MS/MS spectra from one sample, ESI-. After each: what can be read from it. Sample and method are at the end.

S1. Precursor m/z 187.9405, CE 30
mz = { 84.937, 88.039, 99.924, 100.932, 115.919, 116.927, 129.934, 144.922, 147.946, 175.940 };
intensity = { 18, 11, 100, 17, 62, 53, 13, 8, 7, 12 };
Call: Reads as inorganic or metal-containing ion. (p = 0.80). RT 8.2 min.

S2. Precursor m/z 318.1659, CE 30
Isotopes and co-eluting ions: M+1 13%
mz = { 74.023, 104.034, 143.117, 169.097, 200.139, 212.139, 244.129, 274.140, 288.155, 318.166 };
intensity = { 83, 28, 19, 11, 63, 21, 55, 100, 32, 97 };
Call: Ion formula C13H24N3O6-; adduct and structure open. Class: Polypeptides. (p = 1.00). RT 8.2 min.
Peak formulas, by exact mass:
  74.023 C2H4NO2-
  104.034 C3H6NO3-
  143.117 C7H15N2O-
  169.097 C8H13N2O2-
  200.139 C9H18N3O2-
  212.139 C10H18N3O2-
  244.129 C10H18N3O4- loss of C3H6O2
  288.155 C12H22N3O5- loss of CH2O
  318.166 C13H24N3O6- precursor

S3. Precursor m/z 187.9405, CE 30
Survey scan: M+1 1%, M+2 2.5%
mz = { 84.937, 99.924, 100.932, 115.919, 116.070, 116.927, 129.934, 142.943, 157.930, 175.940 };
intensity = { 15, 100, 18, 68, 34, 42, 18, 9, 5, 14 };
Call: Reads as inorganic or metal-containing ion. (p = 0.80). RT 8.2 min.

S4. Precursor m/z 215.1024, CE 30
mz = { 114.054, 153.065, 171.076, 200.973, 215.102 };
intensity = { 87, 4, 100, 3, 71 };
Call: Ion C9H15N2O4-, likely [M-H]- of C9H16N2O4; structure open. Class: Carboxylic acids and derivatives. (p = 0.89) The spectrum may be mixed. RT 8.2 min.
Peak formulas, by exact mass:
  114.054 C5H8NO2-
  171.076 C7H11N2O3- loss of C2H4O
  215.102 C9H15N2O4- precursor
Possible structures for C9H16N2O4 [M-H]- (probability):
  H-thr-pro-oh, CC(O)C(N)C(=O)N1CCCC1C(=O)O, p=12%
  other, p=88%

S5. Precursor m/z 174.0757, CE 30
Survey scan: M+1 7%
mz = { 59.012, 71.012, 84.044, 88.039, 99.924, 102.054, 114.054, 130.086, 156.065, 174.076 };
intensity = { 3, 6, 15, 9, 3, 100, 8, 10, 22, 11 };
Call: Tentatively Spermidic acid, O=C(O)CCCNCCC(=O)O (C7H13NO4, [M-H]-). (p = 0.62). RT 8.3 min.
Peak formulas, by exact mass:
  71.012 C3H3O2-
  84.044 C4H6NO- loss of C3H6O3
  88.039 C3H6NO2- loss of C4H6O2
  102.054 C4H8NO2- loss of C3H4O2
  114.054 C5H8NO2- loss of C2H4O2
  130.086 C6H12NO2- loss of CO2
  156.065 C7H10NO3- loss of H2O
  174.076 C7H12NO4- precursor
Possible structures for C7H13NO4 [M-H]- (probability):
  Spermidic acid, O=C(O)CCCNCCC(=O)O, p=62%
  other, p=38%

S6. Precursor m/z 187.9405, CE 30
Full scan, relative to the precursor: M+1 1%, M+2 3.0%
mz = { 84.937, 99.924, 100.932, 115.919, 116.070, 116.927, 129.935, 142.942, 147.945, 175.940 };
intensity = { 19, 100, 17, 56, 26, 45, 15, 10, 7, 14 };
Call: Reads as inorganic or metal-containing ion. (p = 0.80). RT 8.3 min.

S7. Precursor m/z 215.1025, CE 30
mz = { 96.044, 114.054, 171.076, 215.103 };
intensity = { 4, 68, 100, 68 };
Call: Ion C9H15N2O4-, likely [M-H]- of C9H16N2O4; structure open. Class: Carboxylic acids and derivatives. (p = 0.89) The spectrum may be mixed. RT 8.3 min.
Peak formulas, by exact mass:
  96.044 C5H6NO-
  114.054 C5H8NO2-
  171.076 C7H11N2O3- loss of C2H4O
  215.103 C9H15N2O4- precursor
Possible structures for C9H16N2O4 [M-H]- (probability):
  H-thr-pro-oh, CC(O)C(N)C(=O)N1CCCC1C(=O)O, p=12%
  other, p=88%

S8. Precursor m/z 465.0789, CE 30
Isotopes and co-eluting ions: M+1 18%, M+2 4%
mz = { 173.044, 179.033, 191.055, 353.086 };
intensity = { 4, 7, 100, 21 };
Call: Tentative formulas, best first: C17H22O13P- (score 0.80, explains 100%). Top candidate: [M-H]- of C17H23O13P. Assuming C17H22O13P-: peaks explained: 353.086 C16H17O9-, 191.055 C7H11O6-, 179.033 C9H7O4-, 173.044 C7H9O5-. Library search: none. RT 8.3 min.

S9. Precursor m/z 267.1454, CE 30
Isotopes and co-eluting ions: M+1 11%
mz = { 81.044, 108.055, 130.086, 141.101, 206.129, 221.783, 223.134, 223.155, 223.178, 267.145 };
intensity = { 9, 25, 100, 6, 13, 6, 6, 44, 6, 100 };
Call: [M-H]- of C12H20N4O3; a weak lead is Histidinyl-Isoleucine, CCC(C)C(NC(=O)C(N)Cc1c[nH]cn1)C(=O)O or something close to it. (p = 0.57). RT 8.3 min.
Peak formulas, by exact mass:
  81.044 C4H5N2-
  108.055 C5H6N3-
  130.086 C6H12NO2-
  141.101 C7H13N2O-
  206.129 C11H16N3O- loss of CH3NO2
  223.155 C11H19N4O- loss of CO2
  267.145 C12H19N4O3- precursor
Possible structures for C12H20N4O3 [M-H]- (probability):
  Histidinyl-Leucine, CC(C)CC(NC(=O)C(N)Cc1c[nH]cn1)C(=O)O, p=11%
  Histidinyl-Isoleucine, CCC(C)C(NC(=O)C(N)Cc1c[nH]cn1)C(=O)O, p=8%
  other, p=81%

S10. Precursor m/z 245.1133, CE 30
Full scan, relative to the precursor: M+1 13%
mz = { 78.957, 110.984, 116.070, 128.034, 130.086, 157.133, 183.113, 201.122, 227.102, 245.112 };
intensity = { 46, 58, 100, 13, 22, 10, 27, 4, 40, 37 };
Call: [M-H]- of C10H18N2O5; probably Val-Glu, CC(C)C(N)C(=O)NC(CCC(=O)O)C(=O)O or a near isomer. (p = 0.80). RT 8.3 min.
Peak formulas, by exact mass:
  116.070 C5H10NO2-
  128.034 C5H6NO3-
  130.086 C6H12NO2-
  157.133 C8H17N2O- loss of C2O4
  183.113 C9H15N2O2- loss of CH2O3
  227.102 C10H15N2O4- loss of H2O
  245.112 C10H17N2O5- precursor
Possible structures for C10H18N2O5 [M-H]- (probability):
  Val-Glu, CC(C)C(N)C(=O)NC(CCC(=O)O)C(=O)O, p=80%
  other, p=20%

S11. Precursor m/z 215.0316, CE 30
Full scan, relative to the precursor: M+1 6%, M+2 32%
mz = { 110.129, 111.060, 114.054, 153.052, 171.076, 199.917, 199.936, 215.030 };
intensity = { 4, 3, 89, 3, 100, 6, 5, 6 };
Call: Tentative composition C5H12O7P-. RT 8.3 min.

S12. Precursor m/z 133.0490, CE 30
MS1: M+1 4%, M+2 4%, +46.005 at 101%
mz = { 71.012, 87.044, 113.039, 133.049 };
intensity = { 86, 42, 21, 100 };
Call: Tentative composition C5H9O4-. (p = 0.77). RT 8.3 min.
Peak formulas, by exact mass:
  71.012 C3H3O2- loss of C2H6O2
  87.044 C4H7O2- loss of CH2O2
  133.049 C5H9O4- precursor

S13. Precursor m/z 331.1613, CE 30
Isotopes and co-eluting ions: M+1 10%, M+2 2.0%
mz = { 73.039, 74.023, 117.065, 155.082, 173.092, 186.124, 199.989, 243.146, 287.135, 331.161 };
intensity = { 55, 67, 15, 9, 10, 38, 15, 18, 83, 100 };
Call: Ion C13H23N4O6-, likely [M-H]- of C13H24N4O6; structure open. Class: Polypeptides. (p = 0.97). RT 8.3 min.
Peak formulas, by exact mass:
  73.039 C2H5N2O-
  74.023 C2H4NO2-
  117.065 C4H9N2O2-
  155.082 C7H11N2O2-
  173.092 C7H13N2O3-
  186.124 C8H16N3O2-
  331.161 C13H23N4O6- precursor

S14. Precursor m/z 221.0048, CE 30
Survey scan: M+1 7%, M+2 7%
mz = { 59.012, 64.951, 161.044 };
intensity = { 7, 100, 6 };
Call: Reads as inorganic or metal-containing ion. (p = 0.80). RT 8.3 min.

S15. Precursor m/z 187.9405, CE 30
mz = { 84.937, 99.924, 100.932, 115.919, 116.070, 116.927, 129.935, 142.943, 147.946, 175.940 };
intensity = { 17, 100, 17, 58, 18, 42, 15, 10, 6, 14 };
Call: Reads as inorganic or metal-containing ion. (p = 0.80). RT 8.4 min.

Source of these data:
Species: Homo sapiens
MS platform: Thermo Q Exactive Plus Orbitrap
Study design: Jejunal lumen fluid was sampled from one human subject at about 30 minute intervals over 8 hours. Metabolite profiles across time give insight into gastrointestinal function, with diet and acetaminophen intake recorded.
Method: HILIC, negative mode
Material: jejunum lumen supernatant
Time: time point 11
Run details: factor: Time point 11
Title: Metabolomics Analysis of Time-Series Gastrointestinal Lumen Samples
